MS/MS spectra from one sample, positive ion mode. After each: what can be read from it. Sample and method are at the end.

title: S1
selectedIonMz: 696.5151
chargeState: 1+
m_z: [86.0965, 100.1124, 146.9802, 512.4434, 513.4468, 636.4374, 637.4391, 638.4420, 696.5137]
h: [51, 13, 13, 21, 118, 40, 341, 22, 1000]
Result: Precursor loses C3H9N to 637.4391. By mass alone: 86.0965 C5H12N+. Formula candidates: C38H70N3O8+ (score 0.29, explains 72%).

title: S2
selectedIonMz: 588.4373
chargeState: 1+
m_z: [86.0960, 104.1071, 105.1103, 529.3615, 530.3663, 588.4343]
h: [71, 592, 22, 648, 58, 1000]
ann: ["C5H12N+", "C5H14NO+", null, "C27H55NaO6P+ loss of C3H9N", null, "C30H64NNaO6P+ (precursor)"]
Result: Probably LPC O-22:0, C30H64NO6P, as [M+Na]+. Confidence 0.80.

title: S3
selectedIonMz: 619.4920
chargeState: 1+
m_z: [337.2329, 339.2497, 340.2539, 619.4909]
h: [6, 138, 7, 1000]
ann: ["C18H34NaO4+", "C18H36NaO4+", null, "C36H68NaO6+ (precursor)"]
Result: Tentative composition C36H68NaO6+. Confidence 0.61.

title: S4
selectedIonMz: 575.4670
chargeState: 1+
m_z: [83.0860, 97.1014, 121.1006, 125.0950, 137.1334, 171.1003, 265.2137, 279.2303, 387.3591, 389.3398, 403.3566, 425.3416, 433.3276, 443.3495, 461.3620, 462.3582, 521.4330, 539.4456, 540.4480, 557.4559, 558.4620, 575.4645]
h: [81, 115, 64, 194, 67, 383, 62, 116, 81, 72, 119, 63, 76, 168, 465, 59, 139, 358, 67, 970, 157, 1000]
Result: Precursor loses H2O to 557.4559, 2 H2O to 539.4456, 3 H2O to 521.4330. By mass alone: 121.1006 C9H13+, 97.1014 C7H13+, 83.0860 C6H11+.

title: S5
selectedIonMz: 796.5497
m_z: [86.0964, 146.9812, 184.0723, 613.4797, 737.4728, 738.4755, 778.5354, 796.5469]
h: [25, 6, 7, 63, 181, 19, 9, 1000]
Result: Precursor loses C3H9N to 737.4728. By mass alone: 86.0964 C5H12N+. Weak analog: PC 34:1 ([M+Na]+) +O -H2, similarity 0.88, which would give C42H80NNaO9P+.

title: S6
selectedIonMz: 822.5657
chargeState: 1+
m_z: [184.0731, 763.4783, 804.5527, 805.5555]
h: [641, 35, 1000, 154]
ann: ["C5H15NO4P+", null, "C46H79NO8P+ loss of H2O", null]
Result: Probably PC 38:6;O, C46H80NO9P, as [M+H]+. Confidence 0.82.

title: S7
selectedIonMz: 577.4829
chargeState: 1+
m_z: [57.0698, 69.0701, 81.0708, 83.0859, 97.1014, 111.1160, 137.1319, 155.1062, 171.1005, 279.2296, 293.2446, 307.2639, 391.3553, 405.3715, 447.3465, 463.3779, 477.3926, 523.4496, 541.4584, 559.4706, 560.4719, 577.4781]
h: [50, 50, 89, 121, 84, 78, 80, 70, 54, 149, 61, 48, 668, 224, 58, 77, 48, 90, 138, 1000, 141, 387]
ann: ["C4H9+", "C5H9+", null, "C6H11+", "C7H13+", "C8H15+", "C10H17+", "C9H15O2+", "C9H15O3+", null, null, null, "C26H47O2+", "C27H49O2+", "C28H47O4+", "C29H51O4+", "C30H53O4+", "C36H59O2+ loss of 3 H2O", "C36H61O3+ loss of 2 H2O", "C36H63O4+ loss of H2O", null, "C36H65O5+ (precursor)"]
Result: Tentative composition C36H65O5+. The call may need more than this one scan. Confidence 0.59.

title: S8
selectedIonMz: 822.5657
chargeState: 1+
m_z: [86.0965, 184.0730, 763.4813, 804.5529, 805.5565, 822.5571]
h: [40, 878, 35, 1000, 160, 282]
ann: ["C5H12N+", "C5H15NO4P+", null, "C46H79NO8P+ loss of H2O", null, "C46H81NO9P+ (precursor)"]
Result: Probably PC 38:6;O, C46H80NO9P, as [M+H]+. Confidence 0.81.

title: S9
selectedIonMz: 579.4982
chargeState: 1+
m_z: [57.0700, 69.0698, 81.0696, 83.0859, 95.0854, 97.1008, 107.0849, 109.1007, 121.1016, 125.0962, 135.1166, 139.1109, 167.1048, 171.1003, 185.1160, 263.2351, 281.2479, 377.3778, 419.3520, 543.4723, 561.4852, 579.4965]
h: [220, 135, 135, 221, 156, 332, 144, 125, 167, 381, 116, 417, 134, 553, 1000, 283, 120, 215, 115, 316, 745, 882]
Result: Precursor loses H2O to 561.4852. By mass alone: 135.1166 C10H15+, 125.0962 C8H13O+, 109.1007 C8H13+, 107.0849 C8H11+, 97.1008 C7H13+, 95.0854 C7H11+, 83.0859 C6H11+, 81.0696 C6H9+, 69.0698 C5H9+, 57.0700 C4H9+.

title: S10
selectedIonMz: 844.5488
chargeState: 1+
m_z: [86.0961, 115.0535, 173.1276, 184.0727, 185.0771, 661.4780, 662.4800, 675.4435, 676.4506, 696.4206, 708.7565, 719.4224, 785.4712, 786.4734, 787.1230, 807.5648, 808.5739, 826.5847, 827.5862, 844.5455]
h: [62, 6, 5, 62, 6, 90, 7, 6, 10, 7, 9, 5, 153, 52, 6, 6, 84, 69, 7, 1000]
ann: ["C5H12N+", "C9H7+", null, null, null, null, null, null, null, null, null, null, "C43H71NaO9P+ loss of C3H9N", null, null, null, null, null, null, "C46H80NNaO9P+ (precursor)"]
Result: Probably PC 38:6;O, C46H80NO9P, as [M+Na]+. Confidence 0.89.

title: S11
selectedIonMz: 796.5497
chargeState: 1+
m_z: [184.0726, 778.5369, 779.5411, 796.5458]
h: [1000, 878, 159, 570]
ann: ["C5H15NO4P+", "C44H77NO8P+ loss of H2O", null, "C44H79NO9P+ (precursor)"]
Result: Probably PC 36:5;O, C44H78NO9P, as [M+H]+. Confidence 0.89.

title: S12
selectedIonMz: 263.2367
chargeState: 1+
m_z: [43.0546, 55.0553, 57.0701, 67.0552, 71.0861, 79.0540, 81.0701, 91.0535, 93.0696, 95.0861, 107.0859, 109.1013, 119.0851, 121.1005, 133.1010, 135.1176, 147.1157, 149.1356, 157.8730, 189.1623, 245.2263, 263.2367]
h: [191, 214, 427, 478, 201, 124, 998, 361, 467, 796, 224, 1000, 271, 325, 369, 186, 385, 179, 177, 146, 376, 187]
ann: ["C3H7+", null, "C4H9+", null, "C5H11+", "C6H7+", "C6H9+", "C7H7+", "C7H9+", "C7H11+", "C8H11+", "C8H13+", "C9H11+", "C9H13+", "C10H13+", null, "C11H15+", null, null, null, "C18H29+ loss of H2O", "C18H31O+ (precursor)"]
Result: Composition C18H31O+; not identified further. Confidence 1.00.

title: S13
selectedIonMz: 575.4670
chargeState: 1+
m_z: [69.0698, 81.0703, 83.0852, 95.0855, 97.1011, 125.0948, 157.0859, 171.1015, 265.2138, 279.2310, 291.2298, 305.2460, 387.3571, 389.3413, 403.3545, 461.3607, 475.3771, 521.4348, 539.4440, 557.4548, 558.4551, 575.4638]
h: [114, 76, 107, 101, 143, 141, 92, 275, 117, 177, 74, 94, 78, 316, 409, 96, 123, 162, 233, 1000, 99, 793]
ann: ["C5H9+", "C6H9+", "C6H11+", "C7H11+", "C7H13+", null, "C8H13O3+", "C9H15O3+", null, "C18H31O2+", null, "C20H33O2+", null, "C26H45O2+", "C27H47O2+", "C29H49O4+", "C30H51O4+", "C36H57O2+ loss of 3 H2O", "C36H59O3+ loss of 2 H2O", "C36H61O4+ loss of H2O", null, "C36H63O5+ (precursor)"]
Result: Tentative composition C36H63O5+. Confidence 0.83.

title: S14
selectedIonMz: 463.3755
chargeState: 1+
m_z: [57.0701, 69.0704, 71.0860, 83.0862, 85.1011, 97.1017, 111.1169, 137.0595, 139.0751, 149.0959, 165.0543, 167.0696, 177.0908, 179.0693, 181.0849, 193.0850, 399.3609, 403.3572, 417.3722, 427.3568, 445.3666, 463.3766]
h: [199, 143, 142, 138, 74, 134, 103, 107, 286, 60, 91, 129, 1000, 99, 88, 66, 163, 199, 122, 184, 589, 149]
ann: ["C4H9+", "C5H9+", "C5H11+", "C6H11+", "C6H13+", "C7H13+", "C8H15+", "C8H9O2+", "C8H11O2+", "C10H13O+", "C9H9O3+", "C9H11O3+", "C11H13O2+", "C10H11O3+", "C10H13O3+", "C11H13O3+", "C28H47O+ loss of CH2O2 + H2O", "C27H47O2+ loss of C2H4O2", "C28H49O2+ loss of CH2O2", "C29H47O2+ loss of 2 H2O", "C29H49O3+ loss of H2O", "C29H51O4+ (precursor)"]
Result: C29H51O4+; most likely C29H50O4 as [M+H]+. No structure assigned. Confidence 0.86.
Chance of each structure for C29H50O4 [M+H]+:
CC1=C(C)C(=O)C2(CCC(C)(O)CCCC(C)CCCC(C)CCCC(C)C)OC2(C)C1=O: 0.12
Alpha-Tocospiro A, CC(=O)C1(O)C(C)=C(C)C(=O)C12CCC(C)(CCCC(C)CCCC(C)CCCC(C)C)O2: 0.08
CC1=C(CCC(C)(O)CCCC(C)CCCC(C)CCCC(C)C)C(=O)C2(C)OC2(C)C1=O: 0.08
CC(=O)C12OC(C)(CCCC(C)CCCC(C)CCCC(C)C)CCC1(O)C(=O)C(C)=C2C: 0.06
CC1=C(C)C(=O)C2(CCC(C)(CCCC(C)CCCC(C)CCCC(C)C)O2)C(C)(O)C1=O: 0.04
other: 0.62

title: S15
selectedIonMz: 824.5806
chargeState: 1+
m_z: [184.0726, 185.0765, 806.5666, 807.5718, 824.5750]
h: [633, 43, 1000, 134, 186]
ann: ["C5H15NO4P+", null, "C46H81NO8P+ loss of H2O", null, "C46H83NO9P+ (precursor)"]
Result: Probably PC 38:5;O, C46H82NO9P, as [M+H]+. Confidence 0.88.

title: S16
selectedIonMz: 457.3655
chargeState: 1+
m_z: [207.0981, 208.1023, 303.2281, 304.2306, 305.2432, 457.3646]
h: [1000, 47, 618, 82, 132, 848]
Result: Formula candidates: C28H50NaO3+ (score 0.08, explains 61%).

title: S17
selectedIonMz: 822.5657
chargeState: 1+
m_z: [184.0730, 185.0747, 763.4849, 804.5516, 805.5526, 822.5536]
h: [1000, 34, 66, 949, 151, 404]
ann: ["C5H15NO4P+", null, null, "C46H79NO8P+ loss of H2O", null, "C46H81NO9P+ (precursor)"]
Result: Probably PC 38:6;O, C46H80NO9P, as [M+H]+. Confidence 0.81.

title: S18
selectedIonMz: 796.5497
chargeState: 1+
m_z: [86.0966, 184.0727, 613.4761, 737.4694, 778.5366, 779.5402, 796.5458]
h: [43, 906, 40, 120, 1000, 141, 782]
ann: ["C5H12N+", "C5H15NO4P+", null, null, "C44H77NO8P+ loss of H2O", null, "C44H79NO9P+ (precursor)"]
Result: Probably PC 36:5;O, C44H78NO9P, as [M+H]+. Confidence 0.88.

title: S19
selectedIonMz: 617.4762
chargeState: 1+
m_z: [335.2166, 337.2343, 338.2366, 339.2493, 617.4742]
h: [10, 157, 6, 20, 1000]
ann: [null, "C18H34NaO4+", null, "C18H36NaO4+", "C36H66NaO6+ (precursor)"]
Result: Tentative composition C36H66NaO6+. Confidence 0.68.

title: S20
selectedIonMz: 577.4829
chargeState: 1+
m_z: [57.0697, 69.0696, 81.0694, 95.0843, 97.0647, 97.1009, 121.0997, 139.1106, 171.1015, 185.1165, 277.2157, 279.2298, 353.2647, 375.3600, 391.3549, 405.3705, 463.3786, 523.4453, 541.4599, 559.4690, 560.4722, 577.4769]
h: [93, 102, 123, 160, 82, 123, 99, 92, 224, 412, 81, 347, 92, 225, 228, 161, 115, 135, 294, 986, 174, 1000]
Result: Precursor loses 2 H2O to 541.4599. By mass alone: 171.1015 C9H15O3+, 97.1009 C7H13+, 97.0647 C6H9O+, 81.0694 C6H9+, 69.0696 C5H9+, 57.0697 C4H9+.

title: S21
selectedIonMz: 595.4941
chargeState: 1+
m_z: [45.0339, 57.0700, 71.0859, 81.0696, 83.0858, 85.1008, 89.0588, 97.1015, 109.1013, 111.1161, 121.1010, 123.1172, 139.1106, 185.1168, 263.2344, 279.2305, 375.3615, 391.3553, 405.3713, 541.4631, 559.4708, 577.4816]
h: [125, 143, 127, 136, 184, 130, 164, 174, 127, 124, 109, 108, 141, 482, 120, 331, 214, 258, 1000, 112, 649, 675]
ann: ["C2H5O+", "C4H9+", "C5H11+", "C6H9+", "C6H11+", "C6H13+", null, "C7H13+", "C8H13+", "C8H15+", "C9H13+", "C9H15+", "C9H15O+", "C10H17O3+", null, "C18H31O2+", "C26H47O+", "C26H47O2+", "C27H49O2+", null, "C36H63O4+ loss of 2 H2O", "C36H65O5+ loss of H2O"]
Result: Tentative composition C36H67O6+. Confidence 0.69.
Chance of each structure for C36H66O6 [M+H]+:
CCCCCCC1C=CC(CCCCCCCC(=O)O)C(C(O)C(O)CCCCCCCC(=O)O)C1CCCCCC (in silico): 0.13
CCCCCCC(O)CC=CCCCCCCC(C(=O)O)C(=CCC(O)CCCCCC)CCCCCCCC(=O)O: 0.04
CCCCCCC(O)CC=CCCCCCCC(C(=O)O)C(=CCCCCCCCCO)CCCCCCCC(=O)O: 0.04
other: 0.79

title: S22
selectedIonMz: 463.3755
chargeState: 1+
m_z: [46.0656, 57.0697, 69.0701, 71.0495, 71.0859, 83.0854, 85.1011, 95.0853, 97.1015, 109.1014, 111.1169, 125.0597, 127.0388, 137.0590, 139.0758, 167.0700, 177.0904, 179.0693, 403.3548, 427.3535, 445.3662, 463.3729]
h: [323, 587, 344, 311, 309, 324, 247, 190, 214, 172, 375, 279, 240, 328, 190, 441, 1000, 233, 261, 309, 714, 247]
ann: [null, "C4H9+", "C5H9+", "C4H7O+", "C5H11+", "C6H11+", "C6H13+", "C7H11+", "C7H13+", "C8H13+", "C8H15+", "C7H9O2+", "C6H7O3+", "C8H9O2+", "C8H11O2+", "C9H11O3+", "C11H13O2+", "C10H11O3+", "C27H47O2+ loss of C2H4O2", null, "C29H49O3+ loss of H2O", "C29H51O4+ (precursor)"]
Result: C29H51O4+; most likely C29H50O4 as [M+H]+. No structure assigned. Confidence 0.85.
Chance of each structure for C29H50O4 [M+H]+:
CC1=C(C)C(=O)C2(CCC(C)(O)CCCC(C)CCCC(C)CCCC(C)C)OC2(C)C1=O: 0.12
Alpha-Tocospiro A, CC(=O)C1(O)C(C)=C(C)C(=O)C12CCC(C)(CCCC(C)CCCC(C)CCCC(C)C)O2: 0.08
CC1=C(CCC(C)(O)CCCC(C)CCCC(C)CCCC(C)C)C(=O)C2(C)OC2(C)C1=O: 0.08
CC(=O)C12OC(C)(CCCC(C)CCCC(C)CCCC(C)C)CCC1(O)C(=O)C(C)=C2C: 0.06
CC1=C(C)C(=O)C2(CCC(C)(CCCC(C)CCCC(C)CCCC(C)C)O2)C(C)(O)C1=O: 0.04
other: 0.62

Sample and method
Organism: Homo sapiens
Acquired on: 6545 Q-TOF LC/MS
Study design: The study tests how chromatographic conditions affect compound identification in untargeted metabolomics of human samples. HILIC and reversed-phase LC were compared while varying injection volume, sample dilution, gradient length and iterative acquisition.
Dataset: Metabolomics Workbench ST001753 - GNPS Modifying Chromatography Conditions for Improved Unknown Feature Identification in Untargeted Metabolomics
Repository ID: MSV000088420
